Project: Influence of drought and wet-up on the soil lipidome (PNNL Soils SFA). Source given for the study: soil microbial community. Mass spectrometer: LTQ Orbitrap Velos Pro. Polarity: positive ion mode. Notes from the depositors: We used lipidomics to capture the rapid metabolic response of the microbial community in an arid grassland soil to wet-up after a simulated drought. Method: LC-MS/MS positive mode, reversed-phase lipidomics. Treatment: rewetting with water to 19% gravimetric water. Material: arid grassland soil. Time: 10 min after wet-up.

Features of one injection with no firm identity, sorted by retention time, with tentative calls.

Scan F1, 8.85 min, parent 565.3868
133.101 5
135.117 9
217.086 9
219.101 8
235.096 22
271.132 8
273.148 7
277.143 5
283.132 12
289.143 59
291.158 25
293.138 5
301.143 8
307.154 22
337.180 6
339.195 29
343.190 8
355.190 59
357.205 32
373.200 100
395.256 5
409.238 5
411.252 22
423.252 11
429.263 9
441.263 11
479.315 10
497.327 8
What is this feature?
Peaks explained: 373.200 C22H29O5+, 355.190 C22H27O4+, 289.143 C17H21O4+. Best ion formula, uncertain: C36H53O5+. Likely class: Prenol lipids.

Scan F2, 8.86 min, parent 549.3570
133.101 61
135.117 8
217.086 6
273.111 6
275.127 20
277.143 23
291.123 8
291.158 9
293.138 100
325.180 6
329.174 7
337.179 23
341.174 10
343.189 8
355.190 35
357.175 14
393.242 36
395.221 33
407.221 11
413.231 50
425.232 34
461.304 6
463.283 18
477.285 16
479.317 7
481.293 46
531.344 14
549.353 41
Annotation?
Losses from the precursor: C5H8 to 481.293. Best ion formula, uncertain: C36H45N4O+. A better scan would help confirm this.

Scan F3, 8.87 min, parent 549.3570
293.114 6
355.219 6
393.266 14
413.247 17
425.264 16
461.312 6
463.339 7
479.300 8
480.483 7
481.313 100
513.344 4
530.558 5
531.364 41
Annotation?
Best ion formula, uncertain: C36H45N4O+. A better scan would help confirm this.

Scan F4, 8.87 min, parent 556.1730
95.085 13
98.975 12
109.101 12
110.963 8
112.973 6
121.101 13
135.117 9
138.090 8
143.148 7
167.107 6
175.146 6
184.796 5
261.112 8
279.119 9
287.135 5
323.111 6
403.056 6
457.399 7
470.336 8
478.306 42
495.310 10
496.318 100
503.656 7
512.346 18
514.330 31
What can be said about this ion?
By mass alone: 121.101 C9H13+, 109.101 C8H13+, 95.085 C7H11+. No confident formula. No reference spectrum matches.

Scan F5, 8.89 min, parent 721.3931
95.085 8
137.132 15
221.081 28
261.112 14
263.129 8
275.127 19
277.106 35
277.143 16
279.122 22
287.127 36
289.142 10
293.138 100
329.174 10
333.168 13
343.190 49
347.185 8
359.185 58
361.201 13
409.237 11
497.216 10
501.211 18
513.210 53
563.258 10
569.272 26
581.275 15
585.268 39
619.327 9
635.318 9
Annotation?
Ranked ion formulas (unconfirmed): C42H57O10+ (97% of fragment height); C43H53N4O6+ (100% of fragment height). The first would be C42H56O10 as [M+H]+. If C42H57O10+: main product ions: 513.210 C28H33O9+, 359.185 C21H27O5+, 343.190 C21H27O4+, 293.138 C16H21O5+. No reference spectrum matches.

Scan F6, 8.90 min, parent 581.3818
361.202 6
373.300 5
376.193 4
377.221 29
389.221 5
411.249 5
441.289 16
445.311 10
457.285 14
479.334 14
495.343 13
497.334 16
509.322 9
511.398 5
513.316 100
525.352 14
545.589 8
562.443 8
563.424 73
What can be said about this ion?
Best ion formula, uncertain: C36H53O6+. A better scan would help confirm this. Some main peaks are unassigned, so the spectrum may be mixed.

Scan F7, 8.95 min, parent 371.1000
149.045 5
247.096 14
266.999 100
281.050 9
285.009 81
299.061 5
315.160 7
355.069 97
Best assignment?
Likely siloxane background ion.

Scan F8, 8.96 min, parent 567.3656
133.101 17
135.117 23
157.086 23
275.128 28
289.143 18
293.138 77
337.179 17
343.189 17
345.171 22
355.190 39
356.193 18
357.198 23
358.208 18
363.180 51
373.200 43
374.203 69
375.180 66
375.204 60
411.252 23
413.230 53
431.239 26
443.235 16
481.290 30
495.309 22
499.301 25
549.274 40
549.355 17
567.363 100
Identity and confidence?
Losses from the precursor: H2O to 549.355. By mass alone: 157.086 C8H13O3+, 135.117 C10H15+, 133.101 C10H13+. No confident formula. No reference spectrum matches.

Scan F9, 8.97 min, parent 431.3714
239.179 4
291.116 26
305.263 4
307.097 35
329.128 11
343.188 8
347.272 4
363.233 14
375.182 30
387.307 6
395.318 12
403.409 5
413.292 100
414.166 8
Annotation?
Best ion formula, uncertain: C25H51O5+. This ion alone may not settle the call. Some main peaks are unassigned, so the spectrum may be mixed.

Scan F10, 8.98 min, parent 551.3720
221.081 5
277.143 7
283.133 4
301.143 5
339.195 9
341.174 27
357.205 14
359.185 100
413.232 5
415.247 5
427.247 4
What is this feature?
Fragments: 359.185 C21H27O5+, 357.205 C22H29O4+, 341.174 C21H25O4+, 339.195 C22H27O3+. Likely formula C35H50O5 ([M+H]+, ion C35H51O5+). Likely class: Prenol lipids.

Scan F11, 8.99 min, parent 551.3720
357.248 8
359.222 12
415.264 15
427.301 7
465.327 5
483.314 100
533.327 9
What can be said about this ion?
Best ion formula, uncertain: C35H51O5+. A better scan would help confirm this.

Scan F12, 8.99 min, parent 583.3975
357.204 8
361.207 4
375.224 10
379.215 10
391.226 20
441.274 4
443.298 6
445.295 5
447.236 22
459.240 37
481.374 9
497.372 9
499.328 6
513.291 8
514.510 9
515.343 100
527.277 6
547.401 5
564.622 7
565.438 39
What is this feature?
Ion formula C36H55O6+; adduct and structure open. A better scan would help confirm this. Some main peaks are unassigned, so the spectrum may be mixed.

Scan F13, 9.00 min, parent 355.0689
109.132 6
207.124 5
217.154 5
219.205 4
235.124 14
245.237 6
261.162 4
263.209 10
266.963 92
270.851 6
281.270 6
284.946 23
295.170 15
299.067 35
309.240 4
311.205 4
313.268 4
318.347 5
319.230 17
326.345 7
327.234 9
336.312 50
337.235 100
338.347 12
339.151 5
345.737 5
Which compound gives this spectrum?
Likely siloxane background ion. A better scan would help confirm this.

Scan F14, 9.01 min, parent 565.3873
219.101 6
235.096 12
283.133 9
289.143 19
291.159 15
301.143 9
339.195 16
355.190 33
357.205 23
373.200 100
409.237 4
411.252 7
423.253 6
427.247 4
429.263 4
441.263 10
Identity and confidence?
Best ion formula, uncertain: C36H53O5+. Likely class: Prenol lipids.

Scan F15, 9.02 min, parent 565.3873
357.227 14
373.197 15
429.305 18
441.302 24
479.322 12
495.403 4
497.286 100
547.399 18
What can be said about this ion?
Best ion formula, uncertain: C36H53O5+. A better scan would help confirm this. Some main peaks are unassigned, so the spectrum may be mixed.

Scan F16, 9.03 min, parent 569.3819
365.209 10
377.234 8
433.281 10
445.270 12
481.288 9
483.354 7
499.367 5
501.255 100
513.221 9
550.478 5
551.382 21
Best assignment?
Ion formula C35H53O6+; adduct and structure open. A better scan would help confirm this. Some main peaks are unassigned, so the spectrum may be mixed.

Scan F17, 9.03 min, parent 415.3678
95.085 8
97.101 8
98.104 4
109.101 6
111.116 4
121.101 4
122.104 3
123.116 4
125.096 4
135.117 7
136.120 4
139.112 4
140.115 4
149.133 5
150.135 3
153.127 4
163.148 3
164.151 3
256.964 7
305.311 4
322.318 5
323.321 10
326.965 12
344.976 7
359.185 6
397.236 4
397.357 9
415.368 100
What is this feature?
Losses from the precursor: H2O to 397.357. Best ion formula, uncertain: C25H49O4+. What was isolated is the M+2 isotope of that ion.

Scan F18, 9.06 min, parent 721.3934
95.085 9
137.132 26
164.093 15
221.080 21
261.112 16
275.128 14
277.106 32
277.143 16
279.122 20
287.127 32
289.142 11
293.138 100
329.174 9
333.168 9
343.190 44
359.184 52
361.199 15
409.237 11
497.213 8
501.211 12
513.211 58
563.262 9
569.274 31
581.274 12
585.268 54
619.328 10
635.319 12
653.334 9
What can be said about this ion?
Ranked ion formulas (unconfirmed): C42H57O10+ (96% of fragment height). The first would be C42H56O10 as [M+H]+. If C42H57O10+: fragment formulas: 585.268 C32H41O10+, 513.211 C28H33O9+, 293.138 C16H21O5+. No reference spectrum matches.

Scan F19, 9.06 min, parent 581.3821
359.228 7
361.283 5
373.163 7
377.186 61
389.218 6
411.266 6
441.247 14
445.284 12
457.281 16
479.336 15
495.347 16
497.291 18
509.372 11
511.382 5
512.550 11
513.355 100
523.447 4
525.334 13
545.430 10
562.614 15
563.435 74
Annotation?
Best ion formula, uncertain: C36H53O6+. A better scan would help confirm this. Some main peaks are unassigned, so the spectrum may be mixed.
